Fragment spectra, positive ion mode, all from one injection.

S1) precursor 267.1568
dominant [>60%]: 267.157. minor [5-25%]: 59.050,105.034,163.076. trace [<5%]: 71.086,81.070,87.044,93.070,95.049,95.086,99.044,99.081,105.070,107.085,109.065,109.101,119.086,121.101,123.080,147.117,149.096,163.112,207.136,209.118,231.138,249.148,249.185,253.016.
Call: Tentative composition C13H24NaO4+. The call may need more than this one scan. RT 3.0 min.
Chance of each structure for C13H24O4 [M+Na]+: 0.23 Brassylic acid, O=C(O)CCCCCCCCCCCC(=O)O; 0.03 CC(C)C(O)C1(C)CCC(C(=O)O)C(C)(C)O1; 0.74 something else

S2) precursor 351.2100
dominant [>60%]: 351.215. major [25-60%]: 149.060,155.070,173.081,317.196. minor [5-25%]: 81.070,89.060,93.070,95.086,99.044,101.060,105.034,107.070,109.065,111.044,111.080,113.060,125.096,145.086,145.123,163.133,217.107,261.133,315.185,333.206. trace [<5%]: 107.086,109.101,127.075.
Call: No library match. No formula scored well. By mass alone: 163.133 C8H19O3+, 95.086 C7H11+, 89.060 C4H9O2+. Commonly read as 89.060 (polyethylene glycol unit), though other structures fit. RT 3.0 min.

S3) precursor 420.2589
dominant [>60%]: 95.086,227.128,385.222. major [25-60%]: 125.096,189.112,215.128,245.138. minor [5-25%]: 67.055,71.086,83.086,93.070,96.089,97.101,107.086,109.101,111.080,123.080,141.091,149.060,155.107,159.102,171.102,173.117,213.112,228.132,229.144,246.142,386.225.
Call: Main product ions: 385.222 C20H33O7+, 227.128 C12H19O4+, 95.086 C7H11+. Tentative composition C20H38NO8+. RT 3.0 min.

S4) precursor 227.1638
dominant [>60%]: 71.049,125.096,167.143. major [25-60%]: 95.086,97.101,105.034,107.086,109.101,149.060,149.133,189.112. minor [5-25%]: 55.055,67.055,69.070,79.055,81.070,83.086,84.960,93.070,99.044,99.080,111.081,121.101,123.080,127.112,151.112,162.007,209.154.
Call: Main product ions: 167.143 C11H19O+, 125.096 C8H13O+, 109.101 C8H13+, 71.049 C4H7O+. Ion C13H23O3+, likely [M+H]+ of C13H22O3; structure open. RT 3.1 min.

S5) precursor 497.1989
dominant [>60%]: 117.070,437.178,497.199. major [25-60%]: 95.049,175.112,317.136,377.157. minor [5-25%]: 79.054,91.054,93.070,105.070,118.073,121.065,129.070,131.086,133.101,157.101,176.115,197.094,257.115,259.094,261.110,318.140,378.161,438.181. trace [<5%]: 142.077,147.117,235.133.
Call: Main product ions: 317.136 C16H22NaO5+, 175.112 C12H15O+, 117.070 C9H9+, 95.049 C6H7O+. Ion C22H34NaO11+, likely [M+Na]+ of C22H34O11; structure open. RT 3.1 min.

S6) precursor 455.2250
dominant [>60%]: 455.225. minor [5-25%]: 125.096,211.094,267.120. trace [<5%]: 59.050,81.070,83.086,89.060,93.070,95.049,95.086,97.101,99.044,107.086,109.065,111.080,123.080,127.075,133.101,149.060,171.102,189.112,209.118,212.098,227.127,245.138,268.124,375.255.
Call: Fragment formulas: 267.120 C12H20NaO5+, 245.138 C12H21O5+, 211.094 C9H16NaO4+, 125.096 C8H13O+. Tentative composition C21H36NaO9+. RT 3.1 min.

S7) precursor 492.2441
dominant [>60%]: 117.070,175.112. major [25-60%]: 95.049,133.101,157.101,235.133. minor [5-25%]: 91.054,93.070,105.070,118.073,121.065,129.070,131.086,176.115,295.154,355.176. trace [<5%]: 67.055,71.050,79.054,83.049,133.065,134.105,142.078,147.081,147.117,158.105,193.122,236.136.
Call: Peaks explained: 235.133 C14H19O3+, 175.112 C12H15O+, 157.101 C12H13+, 133.101 C10H13+, 117.070 C9H9+, 95.049 C6H7O+. Ion C22H38NO11+, likely [M+NH4]+ of C22H34O11; structure open. RT 3.1 min.

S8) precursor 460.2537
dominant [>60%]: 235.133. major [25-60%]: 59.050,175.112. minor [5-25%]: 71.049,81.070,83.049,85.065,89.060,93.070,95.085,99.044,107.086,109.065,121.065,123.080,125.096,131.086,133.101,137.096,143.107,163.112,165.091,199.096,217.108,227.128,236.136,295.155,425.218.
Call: Fragment formulas: 235.133 C14H19O3+, 227.128 C12H19O4+, 175.112 C12H15O+, 59.050 C3H7O+. Tentative composition C22H38NO9+. RT 3.1 min.

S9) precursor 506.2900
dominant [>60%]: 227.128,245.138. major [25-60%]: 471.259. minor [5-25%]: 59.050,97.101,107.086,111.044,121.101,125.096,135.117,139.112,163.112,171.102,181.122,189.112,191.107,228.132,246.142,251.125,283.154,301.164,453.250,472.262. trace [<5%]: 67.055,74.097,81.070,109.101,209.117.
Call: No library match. No formula scored well. By mass alone: 135.117 C10H15+, 121.101 C9H13+, 97.101 C7H13+. RT 3.1 min.

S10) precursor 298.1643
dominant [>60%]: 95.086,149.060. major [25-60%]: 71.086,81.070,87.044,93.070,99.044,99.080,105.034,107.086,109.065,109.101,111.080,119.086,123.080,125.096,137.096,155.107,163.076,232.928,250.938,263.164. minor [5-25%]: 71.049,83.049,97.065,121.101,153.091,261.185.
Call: Fragments: 149.060 C9H9O2+, 125.096 C8H13O+, 95.086 C7H11+, 81.070 C6H9+. Ion C15H24NO5+, likely [M+NH4]+ of C15H20O5; structure open. RT 3.1 min.

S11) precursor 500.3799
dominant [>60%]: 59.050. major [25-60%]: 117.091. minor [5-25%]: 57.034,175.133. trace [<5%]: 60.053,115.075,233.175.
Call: Fragment formulas: 117.091 C6H13O2+, 59.050 C3H7O+. Likely PPG (8), CC(O)COC(C)COC(C)COC(C)COC(C)COC(C)COC(C)COC(C)CO (C24H50O9, [M+NH4]+). Class: Organooxygen compounds. RT 3.1 min.
Chance of each structure for C24H50O9 [M+NH4]+: 0.72 PPG (8), CC(O)COC(C)COC(C)COC(C)COC(C)COC(C)COC(C)COC(C)CO; 0.06 CC(O)COC(C)COC(C)COC(C)COCC(C)OCC(C)OCC(C)OCC(C)O; 0.22 something else

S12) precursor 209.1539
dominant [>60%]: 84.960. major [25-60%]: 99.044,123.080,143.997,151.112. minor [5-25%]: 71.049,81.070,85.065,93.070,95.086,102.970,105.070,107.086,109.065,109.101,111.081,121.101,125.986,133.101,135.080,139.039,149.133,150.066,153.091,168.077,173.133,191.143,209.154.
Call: Fragments: 151.112 C10H15O+, 123.080 C8H11O+, 99.044 C5H7O2+. Ion C13H21O2+, likely [M+H]+ of C13H20O2; structure open. RT 3.1 min.
Chance of each structure for C13H20O2 [M+H]+: 0.25 CC(=O)C=CC12OC1(C)CCCC2(C)C; 0.09 hydroxy-beta-ionone, CC(=O)C=CC1=C(C)CC(O)CC1(C)C; 0.66 something else

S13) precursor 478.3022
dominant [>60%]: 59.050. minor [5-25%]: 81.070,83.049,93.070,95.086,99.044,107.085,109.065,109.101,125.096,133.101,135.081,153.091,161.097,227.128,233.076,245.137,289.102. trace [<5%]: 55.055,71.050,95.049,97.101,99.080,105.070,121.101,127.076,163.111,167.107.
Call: Fragments: 125.096 C8H13O+, 99.044 C5H7O2+, 83.049 C5H7O+, 59.050 C3H7O+. Ion C23H44NO9+, likely [M+NH4]+ of C23H40O9; structure open. RT 3.1 min.

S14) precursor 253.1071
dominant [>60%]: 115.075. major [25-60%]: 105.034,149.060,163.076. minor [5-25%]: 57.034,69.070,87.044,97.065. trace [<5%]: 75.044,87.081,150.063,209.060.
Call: Fragment formulas: 163.076 C10H11O2+, 149.060 C9H9O2+, 115.075 C6H11O2+, 105.034 C7H5O+, 97.065 C6H9O+, 87.044 C4H7O2+. Ion C13H17O5+, likely [M+H]+ of C13H16O5; structure open. RT 3.1 min.

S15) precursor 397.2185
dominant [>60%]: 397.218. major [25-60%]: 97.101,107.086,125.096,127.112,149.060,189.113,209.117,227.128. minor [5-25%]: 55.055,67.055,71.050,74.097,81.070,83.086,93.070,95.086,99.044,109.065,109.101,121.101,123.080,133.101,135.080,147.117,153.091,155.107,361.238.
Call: Tentative composition C19H34NaO7+. This ion alone may not settle the call. RT 3.1 min.

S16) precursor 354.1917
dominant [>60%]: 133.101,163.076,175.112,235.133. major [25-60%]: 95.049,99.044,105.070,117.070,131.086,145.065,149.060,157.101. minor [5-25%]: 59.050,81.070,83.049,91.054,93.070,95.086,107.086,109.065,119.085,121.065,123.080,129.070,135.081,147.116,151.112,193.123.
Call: Composition C18H28NO6+; not identified further. A better scan would help confirm this. RT 3.1 min.

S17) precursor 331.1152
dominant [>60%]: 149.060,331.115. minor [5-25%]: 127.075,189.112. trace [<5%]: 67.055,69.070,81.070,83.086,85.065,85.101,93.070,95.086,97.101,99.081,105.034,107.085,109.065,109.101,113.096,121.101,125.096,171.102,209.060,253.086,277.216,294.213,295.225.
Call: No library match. Tentative formulas, best first: C18H19O6+ 0.18; C16H18F3O4+ 0.15. By mass alone: 81.070 C6H9+. RT 3.1 min.

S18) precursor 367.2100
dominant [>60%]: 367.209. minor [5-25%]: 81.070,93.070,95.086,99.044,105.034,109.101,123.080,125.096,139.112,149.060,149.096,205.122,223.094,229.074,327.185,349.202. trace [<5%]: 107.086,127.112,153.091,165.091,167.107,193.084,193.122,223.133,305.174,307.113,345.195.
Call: Ion C20H31O6+, likely [M+H]+ of C20H30O6; structure open. A better scan would help confirm this. RT 3.1 min.

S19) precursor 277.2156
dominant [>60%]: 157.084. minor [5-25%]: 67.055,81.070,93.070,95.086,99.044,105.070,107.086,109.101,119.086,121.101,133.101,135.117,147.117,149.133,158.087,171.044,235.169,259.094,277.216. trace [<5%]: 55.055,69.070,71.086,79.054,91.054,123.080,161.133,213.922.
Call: Fragments: 135.117 C10H15+, 93.070 C7H9+. Composition C18H29O2+; not identified further. Much of the strong signal is not assigned to this ion. RT 3.1 min.

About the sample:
Source: Homo sapiens
Mass spectrometer: Q Exactive
Extract: ethanol-water (9:1)
Method: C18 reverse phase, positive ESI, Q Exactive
Time: day 5
Material: arm skin swab
